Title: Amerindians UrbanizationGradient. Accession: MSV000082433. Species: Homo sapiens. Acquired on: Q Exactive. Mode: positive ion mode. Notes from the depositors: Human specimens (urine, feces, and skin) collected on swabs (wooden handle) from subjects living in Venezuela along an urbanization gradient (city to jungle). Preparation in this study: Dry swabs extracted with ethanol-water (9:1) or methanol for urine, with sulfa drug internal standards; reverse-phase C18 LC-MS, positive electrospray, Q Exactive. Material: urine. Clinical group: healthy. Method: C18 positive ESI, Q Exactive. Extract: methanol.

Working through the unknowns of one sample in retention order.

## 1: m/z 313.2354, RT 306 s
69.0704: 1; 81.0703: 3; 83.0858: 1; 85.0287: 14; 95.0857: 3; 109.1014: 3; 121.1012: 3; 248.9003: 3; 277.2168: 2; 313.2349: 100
Ion formula probably C16H34NaO4+. Confidence 0.58.
Possible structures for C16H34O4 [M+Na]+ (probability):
hexadecane-1,2,15,16-tetrol, OCC(O)CCCCCCCCCCCCC(O)CO, p=0.10
hexadecane-1,7,8,16-tetrol, OCCCCCCCCC(O)C(O)CCCCCCO, p=0.03
not listed, p=0.87
Assigned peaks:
313.2349: precursor
121.1012: C9H13+
109.1014: C8H13+
95.0857: C7H11+
85.0287: C4H5O2+
83.0858: C6H11+
81.0703: C6H9+
69.0704: C5H9+

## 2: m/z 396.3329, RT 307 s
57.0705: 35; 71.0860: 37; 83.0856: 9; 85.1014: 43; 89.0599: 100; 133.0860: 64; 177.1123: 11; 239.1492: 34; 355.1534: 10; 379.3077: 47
[M+NH4]+ of C20H42O6; a weak lead is 2-[2-[2-[2-(2-decoxyethoxy)ethoxy]ethoxy]ethoxy]ethanol, CCCCCCCCCCOCCOCCOCCOCCOCCO or something close to it. Class: Organooxygen compounds. Confidence 0.53.
Possible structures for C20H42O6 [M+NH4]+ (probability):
2-[2-[2-[2-(2-decoxyethoxy)ethoxy]ethoxy]ethoxy]ethanol, CCCCCCCCCCOCCOCCOCCOCCOCCO, p=0.53
CCCCC(C)CCCCOCCOCCOCCOCCOCCO, p=0.06
CCCCCCC(C)CCOCCOCCOCCOCCOCCO, p=0.05
CC(C)CCCCCCCOCCOCCOCCOCCOCCO, p=0.04
CCCCCC(C)CCCOCCOCCOCCOCCOCCO, p=0.04
not listed, p=0.28
Assigned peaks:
379.3077: C20H43O6+ loss of NH3
239.1492: C10H23O6+
177.1123: C8H17O4+
133.0860: C6H13O3+
89.0599: C4H9O2+
85.1014: C6H13+
83.0856: C6H11+
71.0860: C5H11+
57.0705: C4H9+

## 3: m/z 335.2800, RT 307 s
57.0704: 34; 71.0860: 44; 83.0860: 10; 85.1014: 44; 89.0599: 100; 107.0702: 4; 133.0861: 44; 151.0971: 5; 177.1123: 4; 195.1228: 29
[M+H]+ of C18H38O5; a weak lead is 2-[2-[2-(2-decoxyethoxy)ethoxy]ethoxy]ethanol, CCCCCCCCCCOCCOCCOCCOCCO or something close to it. Class: Organooxygen compounds. Confidence 0.70.
Possible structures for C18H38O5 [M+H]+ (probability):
2-[2-[2-(2-decoxyethoxy)ethoxy]ethoxy]ethanol, CCCCCCCCCCOCCOCCOCCOCCO, p=0.70
not listed, p=0.30
Assigned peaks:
195.1228: C8H19O5+
151.0971: C6H15O4+
107.0702: C4H11O3+
85.1014: C6H13+
83.0860: C6H11+
71.0860: C5H11+
57.0704: C4H9+
